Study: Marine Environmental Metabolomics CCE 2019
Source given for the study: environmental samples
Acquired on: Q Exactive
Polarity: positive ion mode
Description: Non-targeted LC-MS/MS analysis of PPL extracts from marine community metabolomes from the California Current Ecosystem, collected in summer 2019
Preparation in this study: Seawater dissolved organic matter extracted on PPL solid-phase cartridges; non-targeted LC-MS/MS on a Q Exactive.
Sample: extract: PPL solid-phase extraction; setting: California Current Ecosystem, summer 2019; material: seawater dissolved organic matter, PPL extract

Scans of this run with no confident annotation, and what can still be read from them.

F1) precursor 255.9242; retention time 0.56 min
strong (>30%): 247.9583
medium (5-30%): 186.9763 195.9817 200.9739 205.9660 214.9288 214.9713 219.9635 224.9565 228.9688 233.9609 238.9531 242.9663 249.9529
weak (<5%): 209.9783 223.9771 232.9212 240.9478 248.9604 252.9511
Reads as inorganic or metal-containing ion. (p = 0.80)

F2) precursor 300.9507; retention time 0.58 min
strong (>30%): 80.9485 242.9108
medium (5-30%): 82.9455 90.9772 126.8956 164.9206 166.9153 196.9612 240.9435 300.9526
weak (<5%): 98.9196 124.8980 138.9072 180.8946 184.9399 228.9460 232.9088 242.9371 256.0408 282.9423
Reads as inorganic or metal-containing ion. (p = 0.65)

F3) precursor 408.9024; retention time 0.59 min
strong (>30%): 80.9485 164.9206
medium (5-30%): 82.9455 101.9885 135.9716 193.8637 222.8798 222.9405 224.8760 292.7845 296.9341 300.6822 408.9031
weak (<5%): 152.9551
Reads as inorganic or metal-containing ion. (p = 0.65)

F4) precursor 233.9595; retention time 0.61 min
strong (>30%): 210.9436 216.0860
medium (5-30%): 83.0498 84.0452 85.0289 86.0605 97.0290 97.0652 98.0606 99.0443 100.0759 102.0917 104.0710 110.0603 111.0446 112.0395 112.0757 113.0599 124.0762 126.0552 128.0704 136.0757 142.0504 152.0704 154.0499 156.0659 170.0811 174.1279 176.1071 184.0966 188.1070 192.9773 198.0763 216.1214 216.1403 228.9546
No confident match or formula.

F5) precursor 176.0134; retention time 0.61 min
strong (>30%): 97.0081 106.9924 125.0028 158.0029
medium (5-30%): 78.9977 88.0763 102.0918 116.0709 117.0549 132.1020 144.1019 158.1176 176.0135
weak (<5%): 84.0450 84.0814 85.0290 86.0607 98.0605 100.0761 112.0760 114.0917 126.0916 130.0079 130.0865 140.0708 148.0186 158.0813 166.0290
Losses from the precursor: H2O to 158.0029.

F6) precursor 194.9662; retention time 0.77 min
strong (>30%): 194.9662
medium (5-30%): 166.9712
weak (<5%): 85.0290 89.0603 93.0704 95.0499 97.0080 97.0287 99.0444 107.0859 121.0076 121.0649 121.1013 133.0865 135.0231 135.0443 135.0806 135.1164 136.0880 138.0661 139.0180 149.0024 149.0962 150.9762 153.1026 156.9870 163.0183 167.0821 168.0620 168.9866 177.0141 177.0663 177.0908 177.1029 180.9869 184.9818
Losses from the precursor: CO to 166.9712, CO2 to 150.9762.

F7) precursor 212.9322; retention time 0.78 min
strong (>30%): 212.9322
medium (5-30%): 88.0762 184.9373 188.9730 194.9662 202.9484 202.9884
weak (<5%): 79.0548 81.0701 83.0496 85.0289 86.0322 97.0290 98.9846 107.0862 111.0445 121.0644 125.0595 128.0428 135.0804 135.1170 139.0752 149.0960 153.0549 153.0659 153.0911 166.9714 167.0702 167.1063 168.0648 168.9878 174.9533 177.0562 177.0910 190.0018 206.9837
Reads as inorganic or metal-containing ion. (p = 0.80)

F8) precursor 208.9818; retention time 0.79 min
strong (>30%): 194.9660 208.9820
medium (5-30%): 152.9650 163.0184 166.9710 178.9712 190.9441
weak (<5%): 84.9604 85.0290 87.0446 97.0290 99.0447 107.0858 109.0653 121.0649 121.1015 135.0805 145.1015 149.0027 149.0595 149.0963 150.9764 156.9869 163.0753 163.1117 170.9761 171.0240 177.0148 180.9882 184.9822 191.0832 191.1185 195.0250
Reads as inorganic or metal-containing ion. (p = 0.80)

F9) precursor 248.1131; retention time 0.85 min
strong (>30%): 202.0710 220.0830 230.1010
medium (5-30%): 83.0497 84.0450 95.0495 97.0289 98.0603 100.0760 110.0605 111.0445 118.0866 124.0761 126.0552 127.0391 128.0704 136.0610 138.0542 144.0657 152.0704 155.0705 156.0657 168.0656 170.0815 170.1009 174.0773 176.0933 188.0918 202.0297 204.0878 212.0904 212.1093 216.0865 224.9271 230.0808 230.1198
Ion formula probably C10H18NO6+. (p = 0.81).
Peak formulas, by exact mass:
  83.0497: C5H7O+ (C5H11NO5 lost)
  84.0450: C4H6NO+ (C6H12O5 lost)
  95.0495: C6H7O+ (C4H11NO5 lost)
  97.0289: C5H5O2+ (C5H13NO4 lost)
  98.0603: C5H8NO+ (C5H10O5 lost)
  100.0760: C5H10NO+ (C5H8O5 lost)
  110.0605: C6H8NO+ (C4H10O5 lost)
  111.0445: C6H7O2+ (C4H11NO4 lost)
  118.0866: C5H12NO2+ (C5H6O4 lost)
  124.0761: C7H10NO+ (C3H8O5 lost)
  126.0552: C6H8NO2+ (C4H10O4 lost)
  127.0391: C6H7O3+ (C4H11NO3 lost)
  128.0704: C6H10NO2+ (C4H8O4 lost)
  136.0610: C4H10NO4+ (C6H8O2 lost)
  144.0657: C6H10NO3+ (C4H8O3 lost)
  152.0704: C8H10NO2+ (C2H8O4 lost)
  155.0705: C8H11O3+ (C2H7NO3 lost)
  156.0657: C7H10NO3+ (C3H8O3 lost)
  168.0656: C8H10NO3+ (C2H8O3 lost)
  170.0815: C8H12NO3+ (C2H6O3 lost)
  174.0773: C7H12NO4+ (C3H6O2 lost)
  176.0933: C7H14NO4+ (C3H4O2 lost)
  188.0918: C8H14NO4+ (C2H4O2 lost)
  202.0710: C8H12NO5+ (C2H6O lost)
  204.0878: C8H14NO5+ (C2H4O lost)
  216.0865: C9H14NO5+ (CH4O lost)
  220.0830: C8H14NO6+ (C2H4 lost)

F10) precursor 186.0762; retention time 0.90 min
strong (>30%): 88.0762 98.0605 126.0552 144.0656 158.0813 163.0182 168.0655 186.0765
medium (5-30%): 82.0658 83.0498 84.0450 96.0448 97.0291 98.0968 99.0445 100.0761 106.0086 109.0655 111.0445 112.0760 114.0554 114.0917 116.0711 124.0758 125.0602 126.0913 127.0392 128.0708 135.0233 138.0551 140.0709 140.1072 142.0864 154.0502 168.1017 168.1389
Composition C8H12NO4+; not identified further. This scan alone may not settle the call. (p = 0.96).
Peak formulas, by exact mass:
  82.0658: C5H8N+ (C3H4O4 lost)
  83.0498: C5H7O+ (C3H5NO3 lost)
  84.0450: C4H6NO+ (C4H6O3 lost)
  88.0762: C4H10NO+ (C4H2O3 lost)
  96.0448: C5H6NO+ (C3H6O3 lost)
  97.0291: C5H5O2+ (C3H7NO2 lost)
  98.0605: C5H8NO+ (C3H4O3 lost)
  98.0968: C6H12N+ (C2O4 lost)
  99.0445: C5H7O2+ (C3H5NO2 lost)
  100.0761: C5H10NO+ (C3H2O3 lost)
  109.0655: C7H9O+ (CH3NO3 lost)
  111.0445: C6H7O2+ (C2H5NO2 lost)
  112.0760: C6H10NO+ (C2H2O3 lost)
  114.0554: C5H8NO2+ (C3H4O2 lost)
  114.0917: C6H12NO+ (C2O3 lost)
  116.0711: C5H10NO2+ (C3H2O2 lost)
  124.0758: C7H10NO+ (CH2O3 lost)
  125.0602: C7H9O2+ (CH3NO2 lost)
  126.0552: C6H8NO2+ (C2H4O2 lost)
  127.0392: C6H7O3+ (C2H5NO lost)
  128.0708: C6H10NO2+ (C2H2O2 lost)
  138.0551: C7H8NO2+ (CH4O2 lost)
  140.0709: C7H10NO2+ (CH2O2 lost)
  142.0864: C7H12NO2+ (CO2 lost)
  144.0656: C6H10NO3+ (C2H2O lost)
  154.0502: C7H8NO3+ (CH4O lost)
  158.0813: C7H12NO3+ (CO lost)
  168.0655: C8H10NO3+ (H2O lost)
  186.0765: C8H12NO4+ precursor

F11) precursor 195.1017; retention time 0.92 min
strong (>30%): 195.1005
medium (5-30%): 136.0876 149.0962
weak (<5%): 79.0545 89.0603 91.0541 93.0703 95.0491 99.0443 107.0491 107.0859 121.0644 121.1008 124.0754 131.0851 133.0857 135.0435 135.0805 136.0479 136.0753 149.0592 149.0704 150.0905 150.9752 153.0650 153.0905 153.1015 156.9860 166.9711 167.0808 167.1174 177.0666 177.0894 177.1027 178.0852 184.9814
Losses from the precursor: CH2O2 to 149.0962, C2H4O2 to 135.0805. Small ions: 149.0962 C10H13O+, 136.0876 C7H10N3+, 135.0805 C9H11O+, 107.0859 C8H11+, 93.0703 C7H9+, 89.0603 C4H9O2+. Possible markers: 89.0603 (polyethylene glycol unit).

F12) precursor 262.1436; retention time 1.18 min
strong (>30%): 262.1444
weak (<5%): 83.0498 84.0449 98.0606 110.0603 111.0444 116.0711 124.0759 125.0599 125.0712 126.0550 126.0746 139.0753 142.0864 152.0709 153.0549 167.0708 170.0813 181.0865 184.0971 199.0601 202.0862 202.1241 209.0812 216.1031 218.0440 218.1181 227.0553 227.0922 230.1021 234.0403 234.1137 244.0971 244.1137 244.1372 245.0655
C15H20NO3+; most likely C15H19NO3 as [M+H]+. No structure assigned. (p = 0.77).
Peak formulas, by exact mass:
  83.0498: C5H7O+ (C10H13NO2 lost)
  84.0449: C4H6NO+ (C11H14O2 lost)
  98.0606: C5H8NO+ (C10H12O2 lost)
  110.0603: C6H8NO+ (C9H12O2 lost)
  111.0444: C6H7O2+ (C9H13NO lost)
  116.0711: C5H10NO2+ (C10H10O lost)
  124.0759: C7H10NO+ (C8H10O2 lost)
  125.0599: C7H9O2+ (C8H11NO lost)
  126.0550: C6H8NO2+ (C9H12O lost)
  139.0753: C8H11O2+ (C7H9NO lost)
  142.0864: C7H12NO2+ (C8H8O lost)
  152.0709: C8H10NO2+ (C7H10O lost)
  153.0549: C8H9O3+ (C7H11N lost)
  167.0708: C9H11O3+ (C6H9N lost)
  170.0813: C8H12NO3+ (C7H8 lost)
  181.0865: C10H13O3+ (C5H7N lost)
  184.0971: C9H14NO3+ (C6H6 lost)
  202.0862: C12H12NO2+ (C3H8O lost)
  202.1241: C13H16NO+ (C2H4O2 lost)
  216.1031: C13H14NO2+ (C2H6O lost)
  218.1181: C13H16NO2+ (C2H4O lost)
  234.1137: C13H16NO3+ (C2H4 lost)
  262.1444: C15H20NO3+ precursor

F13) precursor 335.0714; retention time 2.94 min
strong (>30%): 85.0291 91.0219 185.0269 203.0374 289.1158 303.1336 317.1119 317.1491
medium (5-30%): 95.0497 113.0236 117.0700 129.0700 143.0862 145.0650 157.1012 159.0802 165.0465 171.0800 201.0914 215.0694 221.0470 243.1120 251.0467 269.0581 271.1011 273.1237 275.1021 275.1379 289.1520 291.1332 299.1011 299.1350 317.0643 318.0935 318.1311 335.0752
Reads as calcium adduct ion (CaC11H21NO6S+). (p = 0.54)

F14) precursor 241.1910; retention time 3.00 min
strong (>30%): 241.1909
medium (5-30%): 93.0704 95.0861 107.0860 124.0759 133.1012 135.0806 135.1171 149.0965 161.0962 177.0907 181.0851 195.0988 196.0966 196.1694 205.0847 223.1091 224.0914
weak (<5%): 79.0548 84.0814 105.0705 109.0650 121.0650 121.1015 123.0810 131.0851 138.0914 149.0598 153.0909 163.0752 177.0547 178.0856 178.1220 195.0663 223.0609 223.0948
Ion formula probably C13H25N2O2+. (p = 0.66).
Peak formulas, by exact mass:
  79.0548: C6H7+ (C7H18N2O2 lost)
  84.0814: C5H10N+ (C8H15NO2 lost)
  93.0704: C7H9+ (C6H16N2O2 lost)
  95.0861: C7H11+ (C6H14N2O2 lost)
  105.0705: C8H9+ (C5H16N2O2 lost)
  107.0860: C8H11+ (C5H14N2O2 lost)
  109.0650: C7H9O+ (C6H16N2O lost)
  121.0650: C8H9O+ (C5H16N2O lost)
  121.1015: C9H13+ (C4H12N2O2 lost)
  123.0810: C8H11O+ (C5H14N2O lost)
  124.0759: C7H10NO+ (C6H15NO lost)
  131.0851: C10H11+ (C3H14N2O2 lost)
  135.1171: C10H15+ (C3H10N2O2 lost)
  138.0914: C8H12NO+ (C5H13NO lost)
  149.0965: C10H13O+ (C3H12N2O lost)
  153.0909: C9H13O2+ (C4H12N2 lost)
  196.1694: C12H22NO+ (CH3NO lost)
  241.1909: C13H25N2O2+ precursor

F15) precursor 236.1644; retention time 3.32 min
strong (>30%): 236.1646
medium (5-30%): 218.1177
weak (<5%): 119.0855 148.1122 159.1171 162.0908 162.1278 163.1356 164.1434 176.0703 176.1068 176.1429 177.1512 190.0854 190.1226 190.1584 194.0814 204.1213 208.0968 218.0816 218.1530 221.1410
Composition C14H22NO2+; not identified further.

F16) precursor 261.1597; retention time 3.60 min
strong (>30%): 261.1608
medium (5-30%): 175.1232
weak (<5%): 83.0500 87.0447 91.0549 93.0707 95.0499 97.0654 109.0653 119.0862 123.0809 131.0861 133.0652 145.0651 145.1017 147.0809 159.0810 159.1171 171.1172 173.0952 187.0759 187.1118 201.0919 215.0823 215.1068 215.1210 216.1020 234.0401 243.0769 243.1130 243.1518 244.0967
C15H21N2O2+; most likely C15H20N2O2 as [M+H]+. No structure assigned. (p = 0.81).
Peak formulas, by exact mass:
  83.0500: C5H7O+ (C10H14N2O lost)
  87.0447: C4H7O2+ (C11H14N2 lost)
  91.0549: C7H7+ (C8H14N2O2 lost)
  93.0707: C7H9+ (C8H12N2O2 lost)
  95.0499: C6H7O+ (C9H14N2O lost)
  97.0654: C6H9O+ (C9H12N2O lost)
  109.0653: C7H9O+ (C8H12N2O lost)
  119.0862: C9H11+ (C6H10N2O2 lost)
  123.0809: C8H11O+ (C7H10N2O lost)
  131.0861: C10H11+ (C5H10N2O2 lost)
  133.0652: C9H9O+ (C6H12N2O lost)
  145.0651: C10H9O+ (C5H12N2O lost)
  147.0809: C10H11O+ (C5H10N2O lost)
  159.0810: C11H11O+ (C4H10N2O lost)
  159.1171: C12H15+ (C3H6N2O2 lost)
  171.1172: C13H15+ (C2H6N2O2 lost)
  175.1232: C11H15N2+ (C4H6O2 lost)
  187.0759: C12H11O2+ (C3H10N2 lost)
  187.1118: C13H15O+ (C2H6N2O lost)
  201.0919: C13H13O2+ (C2H8N2 lost)
  215.1068: C14H15O2+ (CH6N2 lost)
  216.1020: C13H14NO2+ (C2H7N lost)
  261.1608: C15H21N2O2+ precursor
